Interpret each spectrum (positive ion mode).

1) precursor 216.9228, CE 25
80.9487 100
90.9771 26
Probably not a sample metabolite as such: salt cluster ion, C2H2O4ClNa4+. (p = 0.97) The spectrum may be mixed. Retention time: 22.2 min.

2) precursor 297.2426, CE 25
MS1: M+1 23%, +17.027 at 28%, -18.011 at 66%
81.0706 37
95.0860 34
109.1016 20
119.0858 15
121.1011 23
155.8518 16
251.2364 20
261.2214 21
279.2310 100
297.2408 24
The ion is C18H33O3+. Retention time: 22.2 min.

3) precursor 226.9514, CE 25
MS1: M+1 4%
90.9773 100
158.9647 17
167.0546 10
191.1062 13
Probably not a sample metabolite as such: salt cluster ion, C3HO4F3Na3+. (p = 0.97). Retention time: 22.2 min.

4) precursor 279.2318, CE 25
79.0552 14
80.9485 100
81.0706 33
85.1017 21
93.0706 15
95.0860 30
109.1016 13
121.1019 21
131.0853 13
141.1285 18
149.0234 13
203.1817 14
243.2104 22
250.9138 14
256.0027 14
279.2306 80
Fragments with one fitting formula: 141.1285 C9H17O+, 121.1019 C9H13+, 109.1016 C8H13+, 95.0860 C7H11+, 93.0706 C7H9+, 85.1017 C6H13+, 81.0706 C6H9+. Formula: undetermined. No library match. The spectrum may be mixed. Retention time: 22.3 min.

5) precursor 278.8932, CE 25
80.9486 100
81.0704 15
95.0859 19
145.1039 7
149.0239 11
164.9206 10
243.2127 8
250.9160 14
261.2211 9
Reads as inorganic or metal-containing ion. This scan alone may not settle the call. (p = 0.78) The spectrum may be mixed. Retention time: 22.3 min.

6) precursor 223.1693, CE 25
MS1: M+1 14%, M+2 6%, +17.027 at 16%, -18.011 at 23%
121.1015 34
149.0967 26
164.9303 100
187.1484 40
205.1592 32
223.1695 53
The ion is C14H23O2+. (p = 0.97). Retention time: 22.3 min.
Annotated peaks: 223.1695 = C14H23O2+ precursor | 205.1592 = C14H21O+ (loss of H2O) | 187.1484 = C14H19+ (loss of 2 H2O) | 149.0967 = C10H13O+ (loss of C4H10O) | 121.1015 = C9H13+
Candidates for C14H22O2 [M+H]+, with the chance of each: 5-[(4-propan-2-ylcyclohexen-1-yl)methyl]oxolan-2-one, CC(C)C1CC=C(CC2CCC(=O)O2)CC1 0.24 | R-cucujolide V, CC1CCCC=CCC=CCCCC(=O)O1 0.05 | 5-[2-(4-methylcyclohex-3-en-1-yl)propyl]oxolan-2-one, CC1=CCC(C(C)CC2CCC(=O)O2)CC1 0.05 | something else 0.66

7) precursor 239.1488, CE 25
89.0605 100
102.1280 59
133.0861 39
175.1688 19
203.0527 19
[M+H]+ of C10H22O6; best candidate, uncertain: pentaethylene glycol, OCCOCCOCCOCCOCCO. Class: Organooxygen compounds. (p = 0.67) The spectrum may be mixed. Retention time: 22.3 min.
Annotated peaks: 133.0861 = C6H13O3+ | 89.0605 = C4H9O2+
Candidates for C10H22O6 [M+H]+, with the chance of each: pentaethylene glycol, OCCOCCOCCOCCOCCO 0.67 | something else 0.33

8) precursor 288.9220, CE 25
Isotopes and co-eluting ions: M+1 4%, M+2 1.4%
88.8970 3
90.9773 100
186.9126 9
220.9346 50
Reads as inorganic or metal-containing ion. (p = 0.65). Retention time: 22.3 min.

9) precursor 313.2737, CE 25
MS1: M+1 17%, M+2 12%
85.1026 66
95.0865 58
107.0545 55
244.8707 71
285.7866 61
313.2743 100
Best ion formula, uncertain: C19H37O3+. Retention time: 22.3 min.

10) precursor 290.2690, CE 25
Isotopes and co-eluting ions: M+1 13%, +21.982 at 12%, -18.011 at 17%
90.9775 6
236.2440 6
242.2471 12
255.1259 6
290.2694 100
Best ion formula, uncertain: C16H36NO3+. Retention time: 22.3 min.

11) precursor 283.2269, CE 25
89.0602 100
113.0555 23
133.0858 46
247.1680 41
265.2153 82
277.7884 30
The ion is C17H31O3+. This scan alone may not settle the call. The spectrum may be mixed. Retention time: 22.3 min.

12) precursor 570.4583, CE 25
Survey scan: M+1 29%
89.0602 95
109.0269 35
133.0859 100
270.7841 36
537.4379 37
Likely formula C29H60O9 ([M+NH4]+, ion C29H64NO9+). Class: Organooxygen compounds. This scan alone may not settle the call. (p = 0.86). Retention time: 22.3 min.
Annotated peaks: 133.0859 = C6H13O3+ | 89.0602 = C4H9O2+
Candidates for C29H60O9 [M+NH4]+, with the chance of each: CCCCCCCCCCCCCOCCOCCOCCOCCOCCOCCOCCOCCO 0.29 | CC(C)CCCCCCCCCCOCCOCCOCCOCCOCCOCCOCCOCCO 0.04 | CCCCCCCCCCCCOCC(C)OCCOCCOCCOCCOCCOCCOCCO 0.03 | something else 0.64

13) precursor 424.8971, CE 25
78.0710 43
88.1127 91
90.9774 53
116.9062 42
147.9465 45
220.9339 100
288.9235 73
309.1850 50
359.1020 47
Reads as inorganic or metal-containing ion. This scan alone may not settle the call. (p = 0.78) The spectrum may be mixed. Retention time: 22.3 min.

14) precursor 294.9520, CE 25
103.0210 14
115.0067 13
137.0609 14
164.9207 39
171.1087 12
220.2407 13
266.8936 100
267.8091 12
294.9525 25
Reads as inorganic or metal-containing ion. This scan alone may not settle the call. (p = 0.78) The spectrum may be mixed. Retention time: 22.3 min.

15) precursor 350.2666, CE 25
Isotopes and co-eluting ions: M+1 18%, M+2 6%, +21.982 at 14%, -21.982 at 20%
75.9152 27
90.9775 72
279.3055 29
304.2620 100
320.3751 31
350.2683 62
Best ion formula, uncertain: C19H37NNaO3+. Retention time: 22.3 min.

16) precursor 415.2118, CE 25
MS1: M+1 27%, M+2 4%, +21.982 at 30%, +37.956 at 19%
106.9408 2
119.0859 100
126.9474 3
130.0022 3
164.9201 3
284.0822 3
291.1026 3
Best ion formula, uncertain: C24H31O6+. This scan alone may not settle the call. (p = 0.82). Retention time: 22.4 min.
Annotated peaks: 119.0859 = C9H11+
Candidates, with the chance of each: Schizandrin, COc1cc2c(c(OC)c1OC)-c1c(cc(OC)c(OC)c1OC)CC(C)(O)C(C)C2 as [M+H-H2O]+ 0.29 | Dimethyldibenzylidene sorbitol, Cc1ccc(C2OC3COC(c4ccc(C)c(C)c4)OC3C(C(O)CO)O2)cc1C as [M+H]+ 0.06 | CCc1ccc(C2OC3COC(c4ccc(CC)cc4)OC3C(C(O)CO)O2)cc1 as [M+H]+ 0.03 | something else 0.62

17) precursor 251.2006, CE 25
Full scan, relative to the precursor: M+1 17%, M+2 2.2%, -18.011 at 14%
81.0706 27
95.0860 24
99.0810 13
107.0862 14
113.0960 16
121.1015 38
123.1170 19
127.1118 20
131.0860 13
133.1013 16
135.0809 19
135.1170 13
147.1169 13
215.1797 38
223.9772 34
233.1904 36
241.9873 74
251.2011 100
The ion is C16H27O2+. (p = 0.91). Retention time: 22.4 min.
Annotated peaks: 251.2011 = C16H27O2+ precursor | 233.1904 = C16H25O+ (loss of H2O) | 215.1797 = C16H23+ (loss of 2 H2O) | 147.1169 = C11H15+ | 135.1170 = C10H15+ | 135.0809 = C9H11O+ | 133.1013 = C10H13+ | 131.0860 = C10H11+ | 127.1118 = C8H15O+ | 123.1170 = C9H15+ | 121.1015 = C9H13+ | 113.0960 = C7H13O+ | 107.0862 = C8H11+ | 99.0810 = C6H11O+ | 95.0860 = C7H11+ | 81.0706 = C6H9+

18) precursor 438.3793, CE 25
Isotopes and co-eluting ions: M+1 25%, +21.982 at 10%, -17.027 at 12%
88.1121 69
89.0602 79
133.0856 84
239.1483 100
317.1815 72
Best ion formula, uncertain: C23H52NO6+. (p = 0.75). Retention time: 22.4 min.

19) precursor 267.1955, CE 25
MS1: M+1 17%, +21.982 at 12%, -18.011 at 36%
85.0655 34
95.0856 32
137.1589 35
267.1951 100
Best ion formula, uncertain: C16H27O3+. (p = 0.78). Retention time: 22.4 min.
Annotated peaks: 267.1951 = C16H27O3+ precursor | 95.0856 = C7H11+ | 85.0655 = C5H9O+
Candidates for C16H26O3 [M+H]+, with the chance of each: CC1CCC2C(C)COC3CC4(C)CCC1C32OO4 0.12 | CC1OCCC1C(=O)OC1CC2CCC1(C)C2(C)C 0.06 | CC1CCOC1C(=O)OC1CC2CCC1(C)C2(C)C 0.05 | something else 0.77

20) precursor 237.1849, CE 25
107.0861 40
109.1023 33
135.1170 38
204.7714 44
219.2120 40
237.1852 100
The ion is C15H25O2+. (p = 0.98) The spectrum may be mixed. Retention time: 22.4 min.
Annotated peaks: 237.1852 = C15H25O2+ precursor | 135.1170 = C10H15+ | 109.1023 = C8H13+ | 107.0861 = C8H11+
Candidates for C15H24O2 [M+H]+, with the chance of each: C=C(C)C1CC=C(C)C(OC(=O)CC(C)C)C1 0.23 | Myrtenyl isovalerate, CC(C)CC(=O)OCC1=CCC2CC1C2(C)C 0.08 | C=C(C)C1CC=C(C)C(OC(=O)C(C)CC)C1 0.08 | CC(C)(C)C(=O)OCC1=CCC2CC1C2(C)C 0.04 | something else 0.57

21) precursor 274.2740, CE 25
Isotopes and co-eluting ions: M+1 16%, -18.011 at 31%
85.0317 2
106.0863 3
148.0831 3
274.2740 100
The ion is C16H36NO2+. Retention time: 22.4 min.

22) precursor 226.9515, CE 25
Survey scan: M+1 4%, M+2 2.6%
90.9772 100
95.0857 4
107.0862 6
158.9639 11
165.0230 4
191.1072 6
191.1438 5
Probably not a sample metabolite as such: salt cluster ion, C3HO4F3Na3+. (p = 0.97). Retention time: 22.4 min.

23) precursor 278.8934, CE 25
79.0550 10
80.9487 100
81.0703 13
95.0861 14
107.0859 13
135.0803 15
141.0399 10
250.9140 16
Reads as inorganic or metal-containing ion. (p = 0.80) The spectrum may be mixed. Retention time: 22.4 min.

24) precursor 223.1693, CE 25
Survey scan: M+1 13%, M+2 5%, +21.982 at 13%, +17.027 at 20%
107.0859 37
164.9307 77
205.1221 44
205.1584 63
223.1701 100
Best ion formula, uncertain: C14H23O2+. Retention time: 22.4 min.

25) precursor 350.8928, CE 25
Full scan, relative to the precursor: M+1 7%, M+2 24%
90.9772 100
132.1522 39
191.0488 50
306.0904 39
Reads as inorganic or metal-containing ion. This scan alone may not settle the call. (p = 0.78). Retention time: 22.4 min.

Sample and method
Instrument: Thermo Q Exactive Orbitrap
Sample: method: positive ion mode; run type: pooled QC; material: Renal cancer cells (RCC4); sample source: Renal cancer cells (RCC4) Factor Value[Ion
Dataset: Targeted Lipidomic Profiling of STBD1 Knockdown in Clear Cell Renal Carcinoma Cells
